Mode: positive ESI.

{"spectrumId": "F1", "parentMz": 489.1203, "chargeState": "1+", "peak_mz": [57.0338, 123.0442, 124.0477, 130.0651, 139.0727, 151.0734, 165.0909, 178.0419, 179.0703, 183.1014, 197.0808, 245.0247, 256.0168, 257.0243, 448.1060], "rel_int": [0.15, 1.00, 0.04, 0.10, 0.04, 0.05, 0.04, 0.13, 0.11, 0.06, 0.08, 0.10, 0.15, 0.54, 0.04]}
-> Small ions: 130.0651 C9H8N+, 123.0442 C7H7O2+, 57.0338 C3H5O+. No confident formula. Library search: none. Eluted at 3.0 min.

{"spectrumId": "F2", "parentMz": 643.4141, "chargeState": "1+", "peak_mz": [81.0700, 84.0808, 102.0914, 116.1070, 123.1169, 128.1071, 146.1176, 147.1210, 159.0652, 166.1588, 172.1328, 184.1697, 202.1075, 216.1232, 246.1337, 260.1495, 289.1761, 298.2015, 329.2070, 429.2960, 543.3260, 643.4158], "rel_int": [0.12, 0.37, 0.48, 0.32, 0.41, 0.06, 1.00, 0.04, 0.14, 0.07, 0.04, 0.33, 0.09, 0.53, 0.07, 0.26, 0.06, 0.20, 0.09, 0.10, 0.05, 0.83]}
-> Best ion formula, uncertain: C33H59N2O10+. Confidence 0.59. Eluted at 3.1 min.
Peak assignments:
- m/z 81.0700 C6H9+
- m/z 84.0808 C5H10N+
- m/z 102.0914 C5H12NO+
- m/z 116.1070 C6H14NO+
- m/z 123.1169 C9H15+
- m/z 128.1071 C7H14NO+
- m/z 146.1176 C7H16NO2+
- m/z 159.0652 C7H11O4+
- m/z 166.1588 C11H20N+
- m/z 172.1328 C9H18NO2+
- m/z 184.1697 C11H22NO+
- m/z 202.1075 C9H16NO4+
- m/z 216.1232 C10H18NO4+
- m/z 246.1337 C11H20NO5+
- m/z 260.1495 C12H22NO5+
- m/z 289.1761 C13H25N2O5+
- m/z 298.2015 C16H28NO4+
- m/z 329.2070 C16H29N2O5+
- m/z 429.2960 C22H41N2O6+
- m/z 643.4158 precursor

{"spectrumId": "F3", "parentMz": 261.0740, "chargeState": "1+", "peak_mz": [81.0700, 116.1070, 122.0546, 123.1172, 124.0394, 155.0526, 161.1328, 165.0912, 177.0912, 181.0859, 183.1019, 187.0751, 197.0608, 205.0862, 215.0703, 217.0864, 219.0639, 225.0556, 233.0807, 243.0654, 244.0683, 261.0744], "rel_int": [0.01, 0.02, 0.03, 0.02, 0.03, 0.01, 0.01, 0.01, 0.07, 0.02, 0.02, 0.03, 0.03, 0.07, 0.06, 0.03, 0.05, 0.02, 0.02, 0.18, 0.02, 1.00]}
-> Best ion formula, uncertain: C12H14NaO5+. This ion alone may not settle the call. Eluted at 3.1 min.

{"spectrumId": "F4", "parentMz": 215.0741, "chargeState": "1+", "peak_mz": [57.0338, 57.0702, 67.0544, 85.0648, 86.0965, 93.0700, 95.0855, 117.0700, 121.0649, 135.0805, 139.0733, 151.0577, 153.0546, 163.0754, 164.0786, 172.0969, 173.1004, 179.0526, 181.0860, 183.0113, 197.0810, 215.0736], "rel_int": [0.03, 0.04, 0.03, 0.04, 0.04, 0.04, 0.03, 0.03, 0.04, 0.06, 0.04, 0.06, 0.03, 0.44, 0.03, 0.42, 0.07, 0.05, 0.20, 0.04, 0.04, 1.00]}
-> Neutral losses: H2S to 181.0860, 2 H2O to 179.0526, CH2O2 + H2O to 151.0577. Small ions: 153.0546 C8H9O3+, 135.0805 C9H11O+, 121.0649 C8H9O+, 95.0855 C7H11+, 93.0700 C7H9+, 85.0648 C5H9O+, 67.0544 C5H7+, 57.0702 C4H9+, 57.0338 C3H5O+. No confident formula. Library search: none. Eluted at 3.1 min.

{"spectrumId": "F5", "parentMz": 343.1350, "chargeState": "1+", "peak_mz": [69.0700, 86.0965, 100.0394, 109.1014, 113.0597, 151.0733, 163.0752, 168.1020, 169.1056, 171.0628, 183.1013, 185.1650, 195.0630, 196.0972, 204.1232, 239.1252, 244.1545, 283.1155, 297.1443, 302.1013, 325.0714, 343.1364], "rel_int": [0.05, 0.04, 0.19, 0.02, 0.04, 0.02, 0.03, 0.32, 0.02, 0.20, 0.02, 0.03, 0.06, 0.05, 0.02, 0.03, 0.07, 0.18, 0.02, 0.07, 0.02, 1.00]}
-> Small ions: 113.0597 C6H9O2+, 109.1014 C8H13+, 100.0394 C4H6NO2+, 86.0965 C5H12N+, 69.0700 C5H9+. No confident formula. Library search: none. Eluted at 3.1 min.

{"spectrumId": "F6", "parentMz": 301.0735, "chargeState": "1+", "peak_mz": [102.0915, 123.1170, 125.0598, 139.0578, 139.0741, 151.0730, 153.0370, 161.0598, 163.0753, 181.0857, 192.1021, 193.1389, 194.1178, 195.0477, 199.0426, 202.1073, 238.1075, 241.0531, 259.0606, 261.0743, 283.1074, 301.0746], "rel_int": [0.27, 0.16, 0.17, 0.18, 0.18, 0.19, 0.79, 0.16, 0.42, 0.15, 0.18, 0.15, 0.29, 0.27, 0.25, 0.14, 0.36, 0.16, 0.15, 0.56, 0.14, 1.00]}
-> Best ion formula, uncertain: C13H17O6S+. This scan alone may not settle the call. Confidence 0.64. Eluted at 3.1 min.
Peak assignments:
- m/z 123.1170 C9H15+
- m/z 125.0598 C7H9O2+
- m/z 139.0578 C8H11S+
- m/z 153.0370 C8H9OS+
- m/z 161.0598 C10H9O2+
- m/z 163.0753 C10H11O2+
- m/z 181.0857 C10H13O3+
- m/z 195.0477 C10H11O2S+
- m/z 199.0426 C9H11O3S+
- m/z 241.0531 C11H13O4S+ (loss of C2H4O2)
- m/z 301.0746 precursor

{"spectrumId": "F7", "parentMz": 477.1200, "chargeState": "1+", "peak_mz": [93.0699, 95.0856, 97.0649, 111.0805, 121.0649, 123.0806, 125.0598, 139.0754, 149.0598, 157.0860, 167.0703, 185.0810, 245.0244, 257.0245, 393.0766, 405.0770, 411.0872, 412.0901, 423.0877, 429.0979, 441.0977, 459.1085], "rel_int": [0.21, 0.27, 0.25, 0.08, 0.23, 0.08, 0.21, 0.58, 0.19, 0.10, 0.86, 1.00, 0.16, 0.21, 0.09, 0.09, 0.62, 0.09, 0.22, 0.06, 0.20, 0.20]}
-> Neutral losses: H2O to 459.1085, 3 H2O to 423.0877. Small ions: 157.0860 C8H13O3+, 139.0754 C8H11O2+, 125.0598 C7H9O2+, 123.0806 C8H11O+, 121.0649 C8H9O+, 111.0805 C7H11O+, 97.0649 C6H9O+, 95.0856 C7H11+, 93.0699 C7H9+. No confident formula. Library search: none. Eluted at 3.2 min.

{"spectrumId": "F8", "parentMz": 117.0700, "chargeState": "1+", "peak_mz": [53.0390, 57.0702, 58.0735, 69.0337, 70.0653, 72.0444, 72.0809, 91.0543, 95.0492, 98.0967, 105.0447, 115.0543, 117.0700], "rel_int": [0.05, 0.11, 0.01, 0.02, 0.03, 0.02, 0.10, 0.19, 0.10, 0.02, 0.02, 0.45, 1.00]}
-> Composition C9H9+; not identified further. Eluted at 3.4 min.

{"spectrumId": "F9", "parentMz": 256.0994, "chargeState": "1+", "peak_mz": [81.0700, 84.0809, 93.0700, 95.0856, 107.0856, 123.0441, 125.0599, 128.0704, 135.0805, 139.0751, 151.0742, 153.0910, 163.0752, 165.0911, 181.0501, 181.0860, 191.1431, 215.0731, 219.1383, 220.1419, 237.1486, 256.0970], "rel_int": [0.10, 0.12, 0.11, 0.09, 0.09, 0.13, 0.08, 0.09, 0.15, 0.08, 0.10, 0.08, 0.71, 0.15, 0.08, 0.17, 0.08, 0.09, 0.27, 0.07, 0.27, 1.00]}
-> Small ions: 135.0805 C9H11O+, 128.0704 C6H10NO2+, 125.0599 C7H9O2+, 123.0441 C7H7O2+, 107.0856 C8H11+, 95.0856 C7H11+, 93.0700 C7H9+, 84.0809 C5H10N+, 81.0700 C6H9+. Possible markers: 84.0809 (lysine or pipecolate immonium). No confident formula. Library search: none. Eluted at 3.4 min.

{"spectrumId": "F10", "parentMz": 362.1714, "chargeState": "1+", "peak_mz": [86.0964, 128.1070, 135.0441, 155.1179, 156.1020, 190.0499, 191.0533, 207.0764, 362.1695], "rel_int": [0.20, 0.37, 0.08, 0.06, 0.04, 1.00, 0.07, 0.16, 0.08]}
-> Best ion formula, uncertain: C18H24N3O5+. Confidence 0.51. Eluted at 3.5 min.
Peak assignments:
- m/z 86.0964 C5H12N+
- m/z 128.1070 C7H14NO+
- m/z 135.0441 C8H7O2+
- m/z 155.1179 C8H15N2O+
- m/z 190.0499 C10H8NO3+
- m/z 207.0764 C10H11N2O3+
- m/z 362.1695 precursor

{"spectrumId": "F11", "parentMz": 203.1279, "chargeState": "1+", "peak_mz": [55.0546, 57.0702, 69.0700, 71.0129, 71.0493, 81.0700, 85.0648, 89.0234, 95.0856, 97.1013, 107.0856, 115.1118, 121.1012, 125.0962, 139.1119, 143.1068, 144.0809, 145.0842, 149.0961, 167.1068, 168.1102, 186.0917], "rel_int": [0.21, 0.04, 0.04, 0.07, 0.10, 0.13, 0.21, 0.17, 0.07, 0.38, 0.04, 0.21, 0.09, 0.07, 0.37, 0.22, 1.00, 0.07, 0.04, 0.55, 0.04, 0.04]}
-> C10H19O4+; most likely C10H18O4 as [M+H]+. No structure assigned. Confidence 0.89. Eluted at 3.5 min.
Peak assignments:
- m/z 55.0546 C4H7+
- m/z 57.0702 C4H9+
- m/z 71.0129 C3H3O2+
- m/z 71.0493 C4H7O+
- m/z 81.0700 C6H9+
- m/z 85.0648 C5H9O+
- m/z 89.0234 C3H5O3+
- m/z 95.0856 C7H11+
- m/z 97.1013 C7H13+
- m/z 115.1118 C7H15O+ (loss of C3H4O3)
- m/z 121.1012 C9H13+ (loss of CH6O4)
- m/z 125.0962 C8H13O+ (loss of C2H6O3)
- m/z 139.1119 C9H15O+ (loss of CH2O2 + H2O)
- m/z 143.1068 C8H15O2+ (loss of C2H4O2)
- m/z 149.0961 C10H13O+ (loss of 3 H2O)
- m/z 167.1068 C10H15O2+ (loss of 2 H2O)

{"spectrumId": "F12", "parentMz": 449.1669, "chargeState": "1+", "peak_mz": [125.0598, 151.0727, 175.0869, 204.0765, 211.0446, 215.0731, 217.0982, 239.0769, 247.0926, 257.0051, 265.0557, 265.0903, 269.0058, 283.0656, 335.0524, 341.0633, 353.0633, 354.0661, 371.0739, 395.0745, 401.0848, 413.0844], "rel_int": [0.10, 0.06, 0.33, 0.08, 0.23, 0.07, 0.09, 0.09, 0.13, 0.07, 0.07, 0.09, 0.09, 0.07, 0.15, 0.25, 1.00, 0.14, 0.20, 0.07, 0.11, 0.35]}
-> C20H25N4O8+; most likely C20H24N4O8 as [M+H]+. No structure assigned. This scan alone may not settle the call. Confidence 0.84. Eluted at 3.5 min.
Peak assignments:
- m/z 125.0598 C7H9O2+
- m/z 175.0869 C10H11N2O+
- m/z 204.0765 C10H10N3O2+
- m/z 211.0446 C6H11O8+
- m/z 217.0982 C12H13N2O2+
- m/z 247.0926 C9H15N2O6+
- m/z 257.0051 C8H5N2O8+
- m/z 353.0633 C17H11N3O6+•
- m/z 371.0739 C17H13N3O7+•

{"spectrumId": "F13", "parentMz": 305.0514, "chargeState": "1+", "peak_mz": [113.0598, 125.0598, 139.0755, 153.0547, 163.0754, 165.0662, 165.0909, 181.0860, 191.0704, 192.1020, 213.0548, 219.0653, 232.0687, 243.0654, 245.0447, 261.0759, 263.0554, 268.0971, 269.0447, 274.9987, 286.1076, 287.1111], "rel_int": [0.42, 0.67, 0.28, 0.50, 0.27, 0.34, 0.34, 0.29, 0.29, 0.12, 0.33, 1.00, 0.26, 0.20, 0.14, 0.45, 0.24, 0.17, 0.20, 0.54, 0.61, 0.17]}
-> Small ions: 113.0598 C6H9O2+. No confident formula. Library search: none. Eluted at 3.5 min.

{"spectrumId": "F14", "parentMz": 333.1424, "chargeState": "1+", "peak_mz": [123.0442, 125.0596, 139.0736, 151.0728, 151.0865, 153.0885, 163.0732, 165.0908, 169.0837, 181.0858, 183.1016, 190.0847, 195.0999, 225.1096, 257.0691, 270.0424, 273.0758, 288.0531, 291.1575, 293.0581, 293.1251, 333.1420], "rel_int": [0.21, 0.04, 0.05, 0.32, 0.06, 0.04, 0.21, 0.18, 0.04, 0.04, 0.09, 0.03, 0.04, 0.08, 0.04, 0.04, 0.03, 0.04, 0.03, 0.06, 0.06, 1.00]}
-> Best ion formula, uncertain: C15H22N2NaO5+. This ion alone may not settle the call. Confidence 0.68. Eluted at 3.5 min.
Peak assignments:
- m/z 123.0442 C7H7O2+
- m/z 125.0596 C7H9O2+
- m/z 139.0736 C6H12NaO2+
- m/z 151.0728 C7H12NaO2+
- m/z 151.0865 C8H11N2O+
- m/z 153.0885 C7H14NaO2+
- m/z 163.0732 C8H12NaO2+
- m/z 165.0908 C10H13O2+
- m/z 169.0837 C7H14NaO3+
- m/z 181.0858 C10H13O3+
- m/z 183.1016 C10H15O3+
- m/z 190.0847 C9H13NNaO2+
- m/z 195.0999 C9H16NaO3+
- m/z 225.1096 C10H18NaO4+
- m/z 293.1251 C15H19NO5+•
- m/z 333.1420 precursor

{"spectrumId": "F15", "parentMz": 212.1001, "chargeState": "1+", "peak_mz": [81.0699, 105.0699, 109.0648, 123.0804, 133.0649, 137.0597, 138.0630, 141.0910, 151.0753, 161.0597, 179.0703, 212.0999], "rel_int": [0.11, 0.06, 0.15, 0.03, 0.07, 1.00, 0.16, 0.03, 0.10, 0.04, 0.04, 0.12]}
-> Composition C11H15O4+; not identified further. The selected precursor is its M+1 isotope peak. Confidence 0.98. Eluted at 3.6 min.

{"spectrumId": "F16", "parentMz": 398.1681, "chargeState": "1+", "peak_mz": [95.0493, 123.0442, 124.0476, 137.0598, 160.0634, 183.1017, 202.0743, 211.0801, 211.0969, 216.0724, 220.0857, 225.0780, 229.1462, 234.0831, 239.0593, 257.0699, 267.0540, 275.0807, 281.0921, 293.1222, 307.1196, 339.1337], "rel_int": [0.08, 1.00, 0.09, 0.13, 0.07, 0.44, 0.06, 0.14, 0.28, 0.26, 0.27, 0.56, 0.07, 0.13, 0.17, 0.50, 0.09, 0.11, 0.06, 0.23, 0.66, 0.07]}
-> Small ions: 137.0598 C8H9O2+, 123.0442 C7H7O2+, 95.0493 C6H7O+. No confident formula. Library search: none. Eluted at 3.6 min.

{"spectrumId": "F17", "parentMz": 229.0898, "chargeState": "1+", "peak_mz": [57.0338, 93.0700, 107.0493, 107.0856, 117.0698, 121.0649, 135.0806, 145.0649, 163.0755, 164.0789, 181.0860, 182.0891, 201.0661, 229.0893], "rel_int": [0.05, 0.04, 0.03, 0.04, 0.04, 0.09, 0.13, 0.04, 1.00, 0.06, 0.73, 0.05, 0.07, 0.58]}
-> C11H17O3S+; most likely C11H16O3S as [M+H]+. No structure assigned. Confidence 0.86. Eluted at 3.6 min.
Peak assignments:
- m/z 57.0338 C3H5O+
- m/z 93.0700 C7H9+
- m/z 107.0856 C8H11+
- m/z 117.0698 C9H9+
- m/z 121.0649 C8H9O+
- m/z 135.0806 C9H11O+ (loss of C2H6O2S)
- m/z 145.0649 C10H9O+ (loss of CH8O2S)
- m/z 163.0755 C10H11O2+ (loss of CH6OS)
- m/z 181.0860 C10H13O3+ (loss of CH4S)
- m/z 229.0893 precursor

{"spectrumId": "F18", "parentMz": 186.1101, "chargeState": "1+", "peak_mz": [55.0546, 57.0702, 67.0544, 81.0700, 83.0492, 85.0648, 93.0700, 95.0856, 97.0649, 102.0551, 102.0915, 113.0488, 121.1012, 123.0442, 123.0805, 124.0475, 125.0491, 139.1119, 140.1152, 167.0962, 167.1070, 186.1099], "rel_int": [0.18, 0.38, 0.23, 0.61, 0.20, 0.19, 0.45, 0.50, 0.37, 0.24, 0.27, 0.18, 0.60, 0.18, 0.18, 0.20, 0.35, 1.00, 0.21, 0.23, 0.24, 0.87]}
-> Small ions: 102.0915 C5H12NO+, 57.0702 C4H9+. No confident formula. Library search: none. Eluted at 3.6 min.

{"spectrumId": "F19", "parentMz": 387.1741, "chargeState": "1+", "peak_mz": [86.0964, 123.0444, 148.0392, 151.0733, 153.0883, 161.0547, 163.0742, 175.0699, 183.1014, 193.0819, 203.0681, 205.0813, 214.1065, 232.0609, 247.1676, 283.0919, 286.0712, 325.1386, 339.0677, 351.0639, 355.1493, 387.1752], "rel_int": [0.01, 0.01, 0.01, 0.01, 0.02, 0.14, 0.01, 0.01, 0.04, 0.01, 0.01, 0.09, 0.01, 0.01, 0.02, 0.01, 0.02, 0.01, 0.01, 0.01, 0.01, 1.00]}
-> Small ions: 123.0444 C7H7O2+, 86.0964 C5H12N+. No confident formula. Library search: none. Eluted at 3.7 min.

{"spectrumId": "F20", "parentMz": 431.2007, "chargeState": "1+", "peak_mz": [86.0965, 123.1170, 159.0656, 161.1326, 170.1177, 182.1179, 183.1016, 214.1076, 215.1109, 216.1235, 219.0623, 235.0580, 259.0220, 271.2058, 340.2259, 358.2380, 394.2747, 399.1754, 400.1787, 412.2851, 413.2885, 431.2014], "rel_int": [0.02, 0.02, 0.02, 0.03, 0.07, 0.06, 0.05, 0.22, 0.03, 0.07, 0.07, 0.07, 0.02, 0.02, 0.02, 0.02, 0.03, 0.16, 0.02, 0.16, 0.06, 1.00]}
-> Neutral losses: CH4O to 399.1754. Small ions: 170.1177 C9H16NO2+, 161.1326 C12H17+, 159.0656 C7H11O4+, 123.1170 C9H15+, 86.0965 C5H12N+. No confident formula. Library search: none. Eluted at 3.7 min.

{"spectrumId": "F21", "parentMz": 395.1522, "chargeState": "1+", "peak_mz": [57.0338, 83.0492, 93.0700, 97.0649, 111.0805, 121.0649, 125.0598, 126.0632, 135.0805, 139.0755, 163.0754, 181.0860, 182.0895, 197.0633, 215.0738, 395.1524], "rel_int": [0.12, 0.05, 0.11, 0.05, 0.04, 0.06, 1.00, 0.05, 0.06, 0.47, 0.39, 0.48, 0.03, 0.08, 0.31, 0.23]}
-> Best ion formula, uncertain: C20H27O6S+. This ion alone may not settle the call. Confidence 0.84. Eluted at 3.7 min.
Peak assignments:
- m/z 57.0338 C3H5O+
- m/z 83.0492 C5H7O+
- m/z 93.0700 C7H9+
- m/z 97.0649 C6H9O+
- m/z 121.0649 C8H9O+
- m/z 125.0598 C7H9O2+
- m/z 135.0805 C9H11O+
- m/z 139.0755 C8H11O2+
- m/z 163.0754 C10H11O2+
- m/z 181.0860 C10H13O3+
- m/z 197.0633 C10H13O2S+
- m/z 215.0738 C10H15O3S+
- m/z 395.1524 precursor

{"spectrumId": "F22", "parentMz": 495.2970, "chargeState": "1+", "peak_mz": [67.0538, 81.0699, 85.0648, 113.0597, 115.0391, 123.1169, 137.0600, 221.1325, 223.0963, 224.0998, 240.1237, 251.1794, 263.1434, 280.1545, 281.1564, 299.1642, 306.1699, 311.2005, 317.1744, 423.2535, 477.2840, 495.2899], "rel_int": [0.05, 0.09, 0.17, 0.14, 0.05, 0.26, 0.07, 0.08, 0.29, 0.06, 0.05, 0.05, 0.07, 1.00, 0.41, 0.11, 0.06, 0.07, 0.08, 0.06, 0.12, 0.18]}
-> Best ion formula, uncertain: C28H39N4O4+. This spectrum alone may not be enough to confirm it. Confidence 0.57. Eluted at 3.7 min.
Peak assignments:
- m/z 67.0538 C5H7+
- m/z 81.0699 C6H9+
- m/z 85.0648 C5H9O+
- m/z 113.0597 C6H9O2+
- m/z 115.0391 C5H7O3+
- m/z 123.1169 C9H15+
- m/z 137.0600 C8H9O2+
- m/z 221.1325 C17H17+
- m/z 223.0963 C12H15O4+
- m/z 240.1237 C12H18NO4+
- m/z 251.1794 C19H23+
- m/z 263.1434 C19H19O+
- m/z 280.1545 C15H22NO4+
- m/z 299.1642 C19H23O3+
- m/z 306.1699 C17H24NO4+
- m/z 311.2005 C21H27O2+
- m/z 317.1744 C19H25O4+
Possible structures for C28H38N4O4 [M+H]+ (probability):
- O=C1CC2NCCCNCCCCN(CCCN1)C(=O)CCc1ccc(O)c(c1)Oc1ccc2cc1 (in silico) 10%
- other 90%

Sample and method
Organism: Alternaria
Mass spectrometer: Q Exactive
Preparation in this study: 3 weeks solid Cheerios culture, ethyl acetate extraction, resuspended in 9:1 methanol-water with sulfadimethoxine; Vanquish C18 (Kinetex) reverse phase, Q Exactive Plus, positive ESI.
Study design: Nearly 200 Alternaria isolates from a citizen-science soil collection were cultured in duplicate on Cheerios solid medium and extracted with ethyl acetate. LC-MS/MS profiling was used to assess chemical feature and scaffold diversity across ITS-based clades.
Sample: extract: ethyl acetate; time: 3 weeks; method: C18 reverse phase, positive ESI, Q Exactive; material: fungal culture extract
Dataset: Chemical and Genetic Fungal Diversity
Repository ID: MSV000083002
